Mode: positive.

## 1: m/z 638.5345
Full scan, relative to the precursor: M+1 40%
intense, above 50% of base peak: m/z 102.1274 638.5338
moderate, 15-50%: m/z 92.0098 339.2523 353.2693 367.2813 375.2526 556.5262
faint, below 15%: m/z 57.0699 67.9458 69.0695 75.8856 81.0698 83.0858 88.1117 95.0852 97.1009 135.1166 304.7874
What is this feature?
Best ion formula, uncertain: C38H72NO6+. It comes off at 1270 s. Energy setting: 30.
Assigned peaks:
638.5338: precursor
339.2523: C20H35O4+
135.1166: C10H15+
102.1274: C6H16N+
97.1009: C7H13+
95.0852: C7H11+
88.1117: C5H14N+
83.0858: C6H11+
81.0698: C6H9+
69.0695: C5H9+
57.0699: C4H9+
Possible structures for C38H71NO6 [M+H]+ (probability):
CCCCCCCCCCCCCCCCCC(=O)OCC1(CC)COC2(CC(C)(CC)N(OC(C)=O)C(C)(CC)C2C)OC1 0.17
other 0.83

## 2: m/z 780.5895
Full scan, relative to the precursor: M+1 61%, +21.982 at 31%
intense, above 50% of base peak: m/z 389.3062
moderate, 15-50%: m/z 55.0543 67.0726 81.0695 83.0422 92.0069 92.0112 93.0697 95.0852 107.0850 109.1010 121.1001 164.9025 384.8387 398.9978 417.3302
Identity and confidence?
Ion C45H83NO7P+, likely [M+H-H2O]+ of C45H84NO8P; structure open. Class: Glycerophospholipids. It comes off at 1271 s. Energy setting: 30.
Assigned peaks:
389.3062: C28H39N+•
121.1001: C9H13+
109.1010: C8H13+
107.0850: C8H11+
95.0852: C7H11+
93.0697: C7H9+
81.0695: C6H9+
55.0543: C4H7+

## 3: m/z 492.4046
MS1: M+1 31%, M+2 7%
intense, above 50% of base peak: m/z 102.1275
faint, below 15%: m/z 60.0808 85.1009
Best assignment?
Best ion formula, uncertain: C30H54NO4+. It comes off at 1271 s. Energy setting: 30.
Assigned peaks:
85.1009: C6H13+

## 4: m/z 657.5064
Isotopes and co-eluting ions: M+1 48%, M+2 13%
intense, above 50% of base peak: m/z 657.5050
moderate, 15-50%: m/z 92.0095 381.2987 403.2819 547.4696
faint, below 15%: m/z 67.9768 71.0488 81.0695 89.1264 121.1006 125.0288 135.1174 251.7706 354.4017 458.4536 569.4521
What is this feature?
Best ion formula, uncertain: C39H70NaO6+. It comes off at 1271 s. Energy setting: 30.
Assigned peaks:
657.5050: precursor
569.4521: C35H62NaO4+ (loss of C4H8O2)
381.2987: C23H41O4+
135.1174: C10H15+
121.1006: C9H13+
81.0695: C6H9+
71.0488: C4H7O+

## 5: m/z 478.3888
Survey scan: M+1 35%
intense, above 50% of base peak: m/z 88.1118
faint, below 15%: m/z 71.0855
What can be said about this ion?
Best ion formula, uncertain: C29H52NO4+. It comes off at 1273 s. Energy setting: 30.
Assigned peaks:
88.1118: C5H14N+

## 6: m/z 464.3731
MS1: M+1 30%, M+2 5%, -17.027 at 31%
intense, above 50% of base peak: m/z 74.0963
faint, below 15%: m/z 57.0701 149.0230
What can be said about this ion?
Best ion formula, uncertain: C28H50NO4+. It comes off at 1273 s. Energy setting: 30.
Assigned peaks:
74.0963: C4H12N+

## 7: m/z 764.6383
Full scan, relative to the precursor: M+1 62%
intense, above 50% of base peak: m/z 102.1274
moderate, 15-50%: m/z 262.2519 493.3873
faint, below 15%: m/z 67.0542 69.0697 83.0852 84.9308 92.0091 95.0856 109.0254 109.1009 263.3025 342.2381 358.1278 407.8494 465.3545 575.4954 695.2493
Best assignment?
Composition C46H86NO7+; not identified further. Class: Glycerolipids. A better scan would help confirm this. It comes off at 1275 s. Energy setting: 30.
Assigned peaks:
493.3873: C30H53O5+
262.2519: C18H32N+
109.1009: C8H13+
95.0856: C7H11+
83.0852: C6H11+
69.0697: C5H9+
67.0542: C5H7+

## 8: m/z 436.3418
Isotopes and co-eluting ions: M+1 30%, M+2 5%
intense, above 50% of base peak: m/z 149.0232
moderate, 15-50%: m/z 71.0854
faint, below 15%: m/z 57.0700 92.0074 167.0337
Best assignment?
Ion C26H46NO4+, likely [M+NH4]+ of C26H42O4; structure open. Class: Benzene and substituted derivatives. It comes off at 1276 s. Energy setting: 30.
Assigned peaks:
167.0337: C8H7O4+
149.0232: C8H5O3+
71.0854: C5H11+
57.0700: C4H9+
Possible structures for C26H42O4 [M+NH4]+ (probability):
Dinonyl phthalate, CCCCCCCCCOC(=O)c1ccccc1C(=O)OCCCCCCCCC 0.11
Octyl decyl phthalate, CCCCCCCCCCOC(=O)c1ccccc1C(=O)OCCCCCCCC 0.05
1-O-heptyl 2-O-undecyl benzene-1,2-dicarboxylate, CCCCCCCCCCCOC(=O)c1ccccc1C(=O)OCCCCCCC 0.04
bis(2-ethylheptyl) benzene-1,2-dicarboxylate, CCCCCC(CC)COC(=O)c1ccccc1C(=O)OCC(CC)CCCCC 0.03
other 0.77

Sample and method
Source: Mus musculus
Acquired on: Thermo Q Exactive Orbitrap
Preparation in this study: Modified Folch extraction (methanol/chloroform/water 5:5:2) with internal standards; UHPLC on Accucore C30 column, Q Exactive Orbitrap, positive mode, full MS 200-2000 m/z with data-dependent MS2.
Time: 96 h
Strain: 3T3-L1
Treatment: iso-FA 16:0[D7] tracer
Cobalamin: 500 nM
Genotype: Bckdha knockout
Material: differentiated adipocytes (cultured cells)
Dose: 100 uM
Project: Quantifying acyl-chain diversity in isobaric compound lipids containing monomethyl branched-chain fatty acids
